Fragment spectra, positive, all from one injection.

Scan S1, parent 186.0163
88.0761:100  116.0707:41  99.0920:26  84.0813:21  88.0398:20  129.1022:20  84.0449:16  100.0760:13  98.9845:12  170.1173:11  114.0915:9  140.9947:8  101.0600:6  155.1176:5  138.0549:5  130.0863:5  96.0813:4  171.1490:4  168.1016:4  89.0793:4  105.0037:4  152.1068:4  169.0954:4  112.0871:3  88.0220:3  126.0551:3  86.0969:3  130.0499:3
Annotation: Ion formula C3H9NO6P+; adduct and structure open. This scan alone may not settle the call. Some main peaks are unassigned, so the spectrum may be mixed. Retention time: 0.4 min.

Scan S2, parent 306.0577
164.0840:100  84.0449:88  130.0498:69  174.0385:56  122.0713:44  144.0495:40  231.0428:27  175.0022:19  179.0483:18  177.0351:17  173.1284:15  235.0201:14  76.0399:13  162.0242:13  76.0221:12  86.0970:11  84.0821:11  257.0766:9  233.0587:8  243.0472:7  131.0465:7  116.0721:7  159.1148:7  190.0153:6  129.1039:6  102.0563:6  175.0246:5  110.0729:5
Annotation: Low-mass fragments fit 130.0498 C5H8NO3+, 86.0970 C5H12N+, 84.0449 C4H6NO+, 76.0399 C2H6NO2+. Formula candidates: C10H16N3O4S2+ (72% of fragment height). Retention time: 0.5 min.

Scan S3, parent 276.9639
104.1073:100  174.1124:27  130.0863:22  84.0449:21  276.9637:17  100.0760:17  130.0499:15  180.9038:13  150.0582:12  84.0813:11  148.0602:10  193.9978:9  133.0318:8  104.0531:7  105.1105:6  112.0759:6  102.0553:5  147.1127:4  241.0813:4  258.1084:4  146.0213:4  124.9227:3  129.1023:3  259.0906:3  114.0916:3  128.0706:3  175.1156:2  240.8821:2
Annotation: Unknown. Retention time: 0.4 min.

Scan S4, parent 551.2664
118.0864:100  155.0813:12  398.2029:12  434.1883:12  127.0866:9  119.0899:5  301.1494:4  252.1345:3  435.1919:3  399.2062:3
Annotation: Low-mass fragments fit 127.0866 C6H11N2O+, 118.0864 C5H12NO2+. Retention time: 0.5 min.

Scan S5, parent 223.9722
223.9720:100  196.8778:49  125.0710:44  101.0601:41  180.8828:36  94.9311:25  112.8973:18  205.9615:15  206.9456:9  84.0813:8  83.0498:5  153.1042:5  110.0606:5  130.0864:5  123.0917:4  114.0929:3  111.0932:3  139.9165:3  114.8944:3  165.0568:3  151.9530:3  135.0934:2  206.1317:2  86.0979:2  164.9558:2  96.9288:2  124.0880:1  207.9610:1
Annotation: Losses from the precursor: NH3 to 206.9456, H2O to 205.9615, C5H7NO3 to 94.9311. Retention time: 0.3 min.

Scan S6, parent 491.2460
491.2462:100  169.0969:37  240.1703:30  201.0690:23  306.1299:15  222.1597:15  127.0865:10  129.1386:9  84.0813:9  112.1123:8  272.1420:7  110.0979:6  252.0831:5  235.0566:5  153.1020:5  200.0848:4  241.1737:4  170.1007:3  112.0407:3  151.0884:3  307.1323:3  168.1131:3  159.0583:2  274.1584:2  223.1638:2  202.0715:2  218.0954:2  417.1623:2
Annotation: Low-mass fragments fit 168.1131 C8H14N3O+, 129.1386 C7H17N2+, 112.1123 C7H14N+, 84.0813 C5H10N+. Retention time: 0.4 min.

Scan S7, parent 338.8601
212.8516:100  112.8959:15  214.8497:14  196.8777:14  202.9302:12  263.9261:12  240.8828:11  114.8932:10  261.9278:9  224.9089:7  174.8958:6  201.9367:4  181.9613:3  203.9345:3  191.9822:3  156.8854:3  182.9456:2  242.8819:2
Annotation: Likely inorganic or metal-containing ion. Confidence 0.65. Retention time: 0.3 min.

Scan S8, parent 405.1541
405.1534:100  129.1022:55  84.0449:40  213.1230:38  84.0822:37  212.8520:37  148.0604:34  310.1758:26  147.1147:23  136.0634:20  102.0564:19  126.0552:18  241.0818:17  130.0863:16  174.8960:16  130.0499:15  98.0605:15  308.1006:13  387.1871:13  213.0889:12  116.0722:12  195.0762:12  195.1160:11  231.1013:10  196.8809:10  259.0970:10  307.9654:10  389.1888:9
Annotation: Losses from the precursor: C6H10O4 to 259.0970. Low-mass fragments fit 130.0863 C6H12NO2+, 130.0499 C5H8NO3+, 129.1022 C6H13N2O+, 126.0552 C6H8NO2+, 98.0605 C5H8NO+, 84.0449 C4H6NO+. Retention time: 0.4 min.

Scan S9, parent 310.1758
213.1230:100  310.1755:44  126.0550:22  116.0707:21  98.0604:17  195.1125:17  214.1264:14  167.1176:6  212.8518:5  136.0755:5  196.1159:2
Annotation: [M+H]+ of C15H23N3O4; probably Pro-Pro-Pro, O=C(O)C1CCCN1C(=O)C1CCCN1C(=O)C1CCCN1 or a near isomer. Likely class: Polypeptides. Confidence 0.76. Retention time: 0.5 min.
Annotated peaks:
  98.0604 C5H8NO+
  116.0707 C5H10NO2+
  126.0550 C6H8NO2+
  136.0755 C8H10NO+
  167.1176 C9H15N2O+
  195.1125 C10H15N2O2+
  213.1230 C10H17N2O3+
  310.1755 C15H24N3O4+ (precursor)
Possible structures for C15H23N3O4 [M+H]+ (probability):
  Pro-Pro-Pro, O=C(O)C1CCCN1C(=O)C1CCCN1C(=O)C1CCCN1, p=0.76
  something else, p=0.24

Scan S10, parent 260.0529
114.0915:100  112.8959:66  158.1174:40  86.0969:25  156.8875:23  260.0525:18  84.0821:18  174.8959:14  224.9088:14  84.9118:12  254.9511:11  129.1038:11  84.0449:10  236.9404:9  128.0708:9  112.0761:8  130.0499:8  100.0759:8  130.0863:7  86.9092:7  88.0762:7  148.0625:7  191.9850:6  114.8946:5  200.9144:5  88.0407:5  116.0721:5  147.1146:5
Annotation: Tentative composition C6H15NO8P+. This spectrum alone may not be enough to confirm it. Some main peaks are unassigned, so the spectrum may be mixed. Retention time: 0.3 min.

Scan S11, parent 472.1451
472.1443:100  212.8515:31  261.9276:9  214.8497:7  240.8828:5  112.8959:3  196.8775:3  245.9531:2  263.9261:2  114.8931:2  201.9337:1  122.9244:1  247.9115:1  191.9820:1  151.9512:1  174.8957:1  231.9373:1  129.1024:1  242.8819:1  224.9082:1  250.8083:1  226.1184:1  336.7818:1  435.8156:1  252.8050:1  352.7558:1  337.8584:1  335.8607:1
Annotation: Tentative composition C17H31KN5O4S2+. This ion alone may not settle the call. Retention time: 0.4 min.

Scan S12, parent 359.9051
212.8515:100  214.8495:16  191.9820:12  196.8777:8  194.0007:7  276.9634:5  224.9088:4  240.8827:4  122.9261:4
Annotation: Likely inorganic or metal-containing ion. Confidence 0.65. Retention time: 0.3 min.

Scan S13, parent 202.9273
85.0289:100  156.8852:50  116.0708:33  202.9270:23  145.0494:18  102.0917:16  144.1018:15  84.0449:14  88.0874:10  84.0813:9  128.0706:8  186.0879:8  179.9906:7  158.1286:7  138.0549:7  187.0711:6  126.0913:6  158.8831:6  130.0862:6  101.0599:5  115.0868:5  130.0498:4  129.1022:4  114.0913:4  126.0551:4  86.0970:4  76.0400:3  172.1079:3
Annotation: Losses from the precursor: C2H6O to 156.8852. Retention time: 0.3 min.

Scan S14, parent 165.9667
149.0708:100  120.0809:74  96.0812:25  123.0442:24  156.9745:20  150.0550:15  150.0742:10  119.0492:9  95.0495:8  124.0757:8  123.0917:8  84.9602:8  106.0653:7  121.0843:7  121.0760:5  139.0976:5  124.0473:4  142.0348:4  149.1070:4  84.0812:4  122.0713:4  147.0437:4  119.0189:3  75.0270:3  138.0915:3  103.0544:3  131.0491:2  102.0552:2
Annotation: Unassigned. Retention time: 0.4 min.

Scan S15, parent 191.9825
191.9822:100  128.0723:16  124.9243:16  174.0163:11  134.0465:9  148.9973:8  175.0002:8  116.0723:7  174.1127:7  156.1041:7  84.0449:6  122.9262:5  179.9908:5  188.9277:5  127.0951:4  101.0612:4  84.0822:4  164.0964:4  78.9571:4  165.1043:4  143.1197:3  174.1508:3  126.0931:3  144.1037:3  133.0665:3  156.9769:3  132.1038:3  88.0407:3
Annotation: Unassigned. Retention time: 0.4 min.

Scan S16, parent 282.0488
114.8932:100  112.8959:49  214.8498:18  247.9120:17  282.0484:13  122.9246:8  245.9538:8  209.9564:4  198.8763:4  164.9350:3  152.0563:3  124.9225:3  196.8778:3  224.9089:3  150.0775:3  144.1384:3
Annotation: Likely inorganic or metal-containing ion. Confidence 0.80. Retention time: 0.3 min.

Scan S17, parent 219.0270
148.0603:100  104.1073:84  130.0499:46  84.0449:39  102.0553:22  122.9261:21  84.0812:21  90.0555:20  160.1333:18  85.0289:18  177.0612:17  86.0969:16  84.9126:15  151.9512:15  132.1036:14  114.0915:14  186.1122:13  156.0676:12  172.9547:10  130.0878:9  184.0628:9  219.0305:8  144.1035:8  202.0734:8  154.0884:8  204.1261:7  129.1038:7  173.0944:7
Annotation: Low-mass fragments fit 130.0499 C5H8NO3+, 102.0553 C4H8NO2+, 90.0555 C3H8NO2+, 85.0289 C4H5O2+, 84.0449 C4H6NO+. Retention time: 0.3 min.

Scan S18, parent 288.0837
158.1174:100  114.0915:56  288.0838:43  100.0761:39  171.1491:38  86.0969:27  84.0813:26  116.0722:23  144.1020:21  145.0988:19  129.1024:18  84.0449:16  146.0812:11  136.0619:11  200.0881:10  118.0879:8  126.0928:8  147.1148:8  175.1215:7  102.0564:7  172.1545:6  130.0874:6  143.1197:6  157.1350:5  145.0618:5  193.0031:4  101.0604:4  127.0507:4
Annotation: Tentative composition C13H15NNaO5+. This spectrum alone may not be enough to confirm it. Retention time: 0.5 min.

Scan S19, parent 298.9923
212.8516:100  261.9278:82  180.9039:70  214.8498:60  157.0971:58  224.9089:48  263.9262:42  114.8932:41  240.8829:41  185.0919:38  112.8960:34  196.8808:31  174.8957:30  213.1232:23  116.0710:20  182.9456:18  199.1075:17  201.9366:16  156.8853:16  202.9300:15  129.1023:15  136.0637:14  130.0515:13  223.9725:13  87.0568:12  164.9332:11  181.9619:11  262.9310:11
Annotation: Likely inorganic or metal-containing ion. Confidence 0.65. Retention time: 0.3 min.

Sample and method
Sample origin: Homo sapiens
MS platform: Q Exactive
Study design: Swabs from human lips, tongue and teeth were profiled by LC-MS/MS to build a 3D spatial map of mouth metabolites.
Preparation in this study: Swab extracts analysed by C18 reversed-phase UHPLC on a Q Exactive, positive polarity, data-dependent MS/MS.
Method: C18 RP-UHPLC, Q Exactive, positive mode
Material: mouth swab
Title: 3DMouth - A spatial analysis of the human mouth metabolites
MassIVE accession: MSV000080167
